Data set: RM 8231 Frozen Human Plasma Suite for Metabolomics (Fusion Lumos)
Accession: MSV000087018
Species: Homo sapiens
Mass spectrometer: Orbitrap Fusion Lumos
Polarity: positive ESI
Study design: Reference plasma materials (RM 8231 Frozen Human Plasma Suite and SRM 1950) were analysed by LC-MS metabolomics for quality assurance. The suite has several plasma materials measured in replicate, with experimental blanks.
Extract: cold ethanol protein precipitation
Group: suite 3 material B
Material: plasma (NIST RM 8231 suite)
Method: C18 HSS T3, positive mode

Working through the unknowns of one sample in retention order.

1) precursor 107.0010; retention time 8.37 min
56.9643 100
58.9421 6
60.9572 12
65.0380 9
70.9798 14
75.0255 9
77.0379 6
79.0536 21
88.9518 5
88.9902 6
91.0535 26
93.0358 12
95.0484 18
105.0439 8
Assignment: Losses from the precursor: 2 H2O to 70.9798.

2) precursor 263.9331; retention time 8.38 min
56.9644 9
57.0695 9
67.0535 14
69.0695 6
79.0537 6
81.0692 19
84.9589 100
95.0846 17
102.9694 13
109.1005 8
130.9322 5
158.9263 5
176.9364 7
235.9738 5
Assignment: By mass alone: 57.0695 C4H9+.

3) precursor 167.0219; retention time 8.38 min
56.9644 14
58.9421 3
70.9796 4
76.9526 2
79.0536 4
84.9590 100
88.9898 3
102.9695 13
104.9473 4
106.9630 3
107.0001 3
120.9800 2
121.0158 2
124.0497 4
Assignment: Likely inorganic or metal-containing ion.

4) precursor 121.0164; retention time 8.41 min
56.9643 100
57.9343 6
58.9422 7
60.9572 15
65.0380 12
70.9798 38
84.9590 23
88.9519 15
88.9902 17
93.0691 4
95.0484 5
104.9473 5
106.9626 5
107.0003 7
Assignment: Likely calcium adduct ion: CaC2H9O3+.

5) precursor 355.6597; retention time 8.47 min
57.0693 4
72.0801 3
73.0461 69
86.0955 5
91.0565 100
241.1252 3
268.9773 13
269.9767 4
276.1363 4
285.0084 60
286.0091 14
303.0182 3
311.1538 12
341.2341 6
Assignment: Likely siloxane background ion.

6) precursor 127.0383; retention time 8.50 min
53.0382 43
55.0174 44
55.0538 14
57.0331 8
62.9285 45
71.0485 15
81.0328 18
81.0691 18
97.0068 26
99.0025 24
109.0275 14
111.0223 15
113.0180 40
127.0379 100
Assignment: Composition C6H7O3+; not identified further.

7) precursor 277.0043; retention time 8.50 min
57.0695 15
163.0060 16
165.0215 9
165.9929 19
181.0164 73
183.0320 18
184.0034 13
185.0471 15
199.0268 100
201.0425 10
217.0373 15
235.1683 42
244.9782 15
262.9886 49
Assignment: Losses from the precursor: CH4O to 244.9782. By mass alone: 57.0695 C4H9+.

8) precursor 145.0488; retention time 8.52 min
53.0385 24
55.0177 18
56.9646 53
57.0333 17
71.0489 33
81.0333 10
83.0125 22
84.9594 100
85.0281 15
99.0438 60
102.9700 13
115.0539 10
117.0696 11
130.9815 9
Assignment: Composition C6H9O4+; not identified further.
Annotated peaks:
- 99.0438: C5H7O2+ loss of CH2O2
- 85.0281: C4H5O2+ loss of C2H4O2
- 83.0125: C4H3O2+ loss of C2H6O2
- 81.0333: C5H5O+ loss of CH2O2 + H2O
- 71.0489: C4H7O+ loss of C2H2O3
- 57.0333: C3H5O+ loss of C3H4O3
- 55.0177: C3H3O+ loss of C3H6O3
- 53.0385: C4H5+ loss of C2H4O4

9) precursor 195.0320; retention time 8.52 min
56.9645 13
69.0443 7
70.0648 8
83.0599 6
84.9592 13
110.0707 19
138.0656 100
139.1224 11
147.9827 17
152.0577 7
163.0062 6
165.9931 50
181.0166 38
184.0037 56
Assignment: By mass alone: 83.0599 C4H7N2+, 69.0443 C3H5N2+.

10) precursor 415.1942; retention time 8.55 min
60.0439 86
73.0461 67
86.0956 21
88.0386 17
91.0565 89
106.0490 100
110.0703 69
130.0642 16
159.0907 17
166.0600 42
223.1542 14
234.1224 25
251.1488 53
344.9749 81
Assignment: By mass alone: 159.0907 C10H11N2+, 130.0642 C9H8N+, 110.0703 C5H8N3+, 106.0490 C3H8NO3+, 88.0386 C3H6NO2+, 86.0956 C5H12N+, 60.0439 C2H6NO+.

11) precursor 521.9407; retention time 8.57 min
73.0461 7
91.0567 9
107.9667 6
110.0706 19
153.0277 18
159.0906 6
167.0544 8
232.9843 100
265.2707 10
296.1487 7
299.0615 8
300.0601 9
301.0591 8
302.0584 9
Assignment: By mass alone: 159.0906 C10H11N2+, 110.0706 C5H8N3+.

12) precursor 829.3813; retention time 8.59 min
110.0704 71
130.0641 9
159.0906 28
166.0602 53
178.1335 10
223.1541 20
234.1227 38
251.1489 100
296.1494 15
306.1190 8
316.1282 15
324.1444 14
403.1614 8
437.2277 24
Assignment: By mass alone: 159.0906 C10H11N2+, 130.0641 C9H8N+, 110.0704 C5H8N3+.

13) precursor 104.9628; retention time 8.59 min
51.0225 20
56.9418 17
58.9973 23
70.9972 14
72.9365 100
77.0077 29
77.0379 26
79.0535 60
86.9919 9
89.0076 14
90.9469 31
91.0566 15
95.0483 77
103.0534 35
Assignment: Losses from the precursor: CH4O to 72.9365.

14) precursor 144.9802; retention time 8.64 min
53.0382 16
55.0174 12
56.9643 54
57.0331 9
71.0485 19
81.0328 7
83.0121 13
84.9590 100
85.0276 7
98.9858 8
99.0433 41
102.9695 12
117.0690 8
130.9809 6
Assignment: Losses from the precursor: C2H2O to 102.9695, C2H4O2 to 84.9590. By mass alone: 83.0121 C4H3O2+.

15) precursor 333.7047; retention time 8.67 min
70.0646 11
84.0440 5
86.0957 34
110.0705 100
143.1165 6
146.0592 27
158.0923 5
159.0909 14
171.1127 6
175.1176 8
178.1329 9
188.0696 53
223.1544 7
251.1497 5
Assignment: By mass alone: 110.0705 C5H8N3+, 86.0957 C5H12N+, 84.0440 C4H6NO+, 70.0646 C4H8N+.

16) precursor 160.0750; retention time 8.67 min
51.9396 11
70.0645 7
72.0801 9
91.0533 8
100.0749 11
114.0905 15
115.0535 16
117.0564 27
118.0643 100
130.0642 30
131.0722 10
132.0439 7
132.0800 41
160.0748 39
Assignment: Likely Indole-3-acetaldehyde, O=CCc1c[nH]c2ccccc12 or a close isomer (C10H9NO, [M+H]+). Likely class: Indoles and derivatives.
Possible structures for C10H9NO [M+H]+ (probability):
- Indole-3-acetaldehyde, O=CCc1c[nH]c2ccccc12: 0.24
- none of these: 0.76
Annotated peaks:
- 160.0748: C10H10NO+ (precursor)
- 132.0800: C9H10N+ loss of CO
- 132.0439: C8H6NO+ loss of C2H4
- 131.0722: C9H9N+•
- 130.0642: C9H8N+ loss of CH2O
- 118.0643: C8H8N+ loss of C2H2O
- 117.0564: C8H7N+•
- 115.0535: C9H7+ loss of CH3NO
- 91.0533: C7H7+ loss of C3H3NO

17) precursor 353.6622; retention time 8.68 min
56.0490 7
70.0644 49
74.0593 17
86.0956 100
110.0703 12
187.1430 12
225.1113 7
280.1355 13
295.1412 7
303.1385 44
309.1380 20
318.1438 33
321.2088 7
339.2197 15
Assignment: By mass alone: 110.0703 C5H8N3+, 86.0956 C5H12N+, 74.0593 C3H8NO+, 70.0644 C4H8N+, 56.0490 C3H6N+.

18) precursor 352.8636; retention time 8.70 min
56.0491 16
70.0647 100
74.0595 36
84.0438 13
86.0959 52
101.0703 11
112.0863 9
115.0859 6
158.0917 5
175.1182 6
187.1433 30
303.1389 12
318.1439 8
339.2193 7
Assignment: By mass alone: 115.0859 C5H11N2O+, 112.0863 C5H10N3+, 101.0703 C4H9N2O+, 86.0959 C5H12N+, 84.0438 C4H6NO+, 74.0595 C3H8NO+, 70.0647 C4H8N+, 56.0491 C3H6N+.

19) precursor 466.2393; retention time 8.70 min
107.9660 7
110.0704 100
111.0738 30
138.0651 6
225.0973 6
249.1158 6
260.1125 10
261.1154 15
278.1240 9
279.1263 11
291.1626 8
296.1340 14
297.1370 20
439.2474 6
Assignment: Ion C20H32N7O6+, likely [M+H]+ of C20H31N7O6; structure open. This scan alone may not settle the call.
Annotated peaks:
- 296.1340: C12H18N5O4+ loss of C8H14N2O2
- 261.1154: C7H15N7O4+•
- 260.1125: C12H14N5O2+
- 225.0973: C9H13N4O3+
- 138.0651: C6H8N3O+
- 110.0704: C5H8N3+

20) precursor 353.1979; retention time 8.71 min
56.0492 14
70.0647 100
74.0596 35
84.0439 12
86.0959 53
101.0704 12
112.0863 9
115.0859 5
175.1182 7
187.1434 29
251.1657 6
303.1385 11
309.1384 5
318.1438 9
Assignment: By mass alone: 115.0859 C5H11N2O+, 112.0863 C5H10N3+, 101.0704 C4H9N2O+, 86.0959 C5H12N+, 84.0439 C4H6NO+, 74.0596 C3H8NO+, 70.0647 C4H8N+, 56.0492 C3H6N+.

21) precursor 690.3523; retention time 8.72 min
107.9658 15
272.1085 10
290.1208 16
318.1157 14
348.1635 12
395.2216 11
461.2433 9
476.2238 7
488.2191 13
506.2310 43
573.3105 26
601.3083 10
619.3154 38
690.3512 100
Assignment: Ion C29H49N9NaO9+, likely [M+Na]+ of C29H49N9O9; structure open. Likely class: Polypeptides. Another ion of the same compound would help confirm this.
Annotated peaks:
- 690.3512: C29H49N9NaO9+ (precursor)
- 619.3154: C28H43N8O8+ loss of CH6NNaO
- 573.3105: C27H41N8O6+ loss of C2H8NNaO3
- 395.2216: C14H31N6O7+

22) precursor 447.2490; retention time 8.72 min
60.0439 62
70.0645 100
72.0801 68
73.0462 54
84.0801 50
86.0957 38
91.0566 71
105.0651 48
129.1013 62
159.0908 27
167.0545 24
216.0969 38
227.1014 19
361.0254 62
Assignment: By mass alone: 159.0908 C10H11N2+, 129.1013 C6H13N2O+, 105.0651 C3H9N2O2+, 86.0957 C5H12N+, 84.0801 C5H10N+, 72.0801 C4H10N+, 70.0645 C4H8N+, 60.0439 C2H6NO+.

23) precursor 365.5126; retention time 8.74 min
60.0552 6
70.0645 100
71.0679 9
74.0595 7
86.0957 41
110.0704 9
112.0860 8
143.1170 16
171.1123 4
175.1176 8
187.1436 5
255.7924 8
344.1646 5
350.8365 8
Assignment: By mass alone: 143.1170 C7H15N2O+, 112.0860 C5H10N3+, 110.0704 C5H8N3+, 86.0957 C5H12N+, 74.0595 C3H8NO+, 70.0645 C4H8N+.

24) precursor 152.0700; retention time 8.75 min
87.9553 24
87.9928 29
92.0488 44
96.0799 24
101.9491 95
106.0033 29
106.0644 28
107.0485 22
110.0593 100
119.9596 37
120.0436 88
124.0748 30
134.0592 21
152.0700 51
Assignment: Losses from the precursor: CO to 124.0748, CH4O to 120.0436, C2H2O to 110.0593, C2H4O2 to 92.0488. By mass alone: 124.0748 C7H10NO+, 110.0593 C6H8NO+, 107.0485 C7H7O+, 106.0644 C7H8N+, 96.0799 C6H10N+, 92.0488 C6H6N+.

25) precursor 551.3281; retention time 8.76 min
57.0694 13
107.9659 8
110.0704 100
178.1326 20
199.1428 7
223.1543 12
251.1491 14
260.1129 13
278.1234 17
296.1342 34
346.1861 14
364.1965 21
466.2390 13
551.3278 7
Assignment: By mass alone: 110.0704 C5H8N3+, 57.0694 C4H9+.

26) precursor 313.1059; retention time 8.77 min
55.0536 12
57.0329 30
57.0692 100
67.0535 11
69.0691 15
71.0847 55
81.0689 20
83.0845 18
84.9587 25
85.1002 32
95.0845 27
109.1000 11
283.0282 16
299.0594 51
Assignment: Best ion formula, uncertain: C18H17O5+. The call may need more than this one scan.
Possible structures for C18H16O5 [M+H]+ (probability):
- Puerol B, COc1ccc(C2=CC(=O)OC2Cc2ccc(O)cc2)c(O)c1: 0.10
- COc1cc(O)ccc1C1=CC(=O)OC1Cc1ccc(O)cc1: 0.04
- none of these: 0.86
Annotated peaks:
- 95.0845: C7H11+
- 83.0845: C6H11+
- 81.0689: C6H9+
- 69.0691: C5H9+
- 67.0535: C5H7+
- 57.0692: C4H9+
- 57.0329: C3H5O+
- 55.0536: C4H7+

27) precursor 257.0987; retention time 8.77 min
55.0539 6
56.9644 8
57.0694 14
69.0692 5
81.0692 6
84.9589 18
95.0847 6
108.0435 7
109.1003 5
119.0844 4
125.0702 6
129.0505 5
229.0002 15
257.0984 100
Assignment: By mass alone: 125.0702 C6H9N2O+, 119.0844 C9H11+, 108.0435 C6H6NO+, 95.0847 C7H11+, 81.0692 C6H9+, 69.0692 C5H9+, 57.0694 C4H9+, 55.0539 C4H7+.

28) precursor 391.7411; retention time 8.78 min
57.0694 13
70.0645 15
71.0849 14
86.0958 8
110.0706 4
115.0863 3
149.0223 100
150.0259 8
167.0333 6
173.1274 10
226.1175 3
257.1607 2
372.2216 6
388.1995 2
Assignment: By mass alone: 173.1274 C8H17N2O2+, 86.0958 C5H12N+, 71.0849 C5H11+, 70.0645 C4H8N+, 57.0694 C4H9+.

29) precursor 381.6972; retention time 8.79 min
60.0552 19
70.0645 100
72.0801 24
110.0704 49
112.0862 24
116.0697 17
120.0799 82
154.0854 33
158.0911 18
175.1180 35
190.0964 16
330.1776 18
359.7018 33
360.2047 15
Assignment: By mass alone: 158.0911 C6H12N3O2+, 154.0854 C8H12NO2+, 120.0799 C8H10N+, 116.0697 C5H10NO2+, 112.0862 C5H10N3+, 110.0704 C5H8N3+, 72.0801 C4H10N+, 70.0645 C4H8N+.
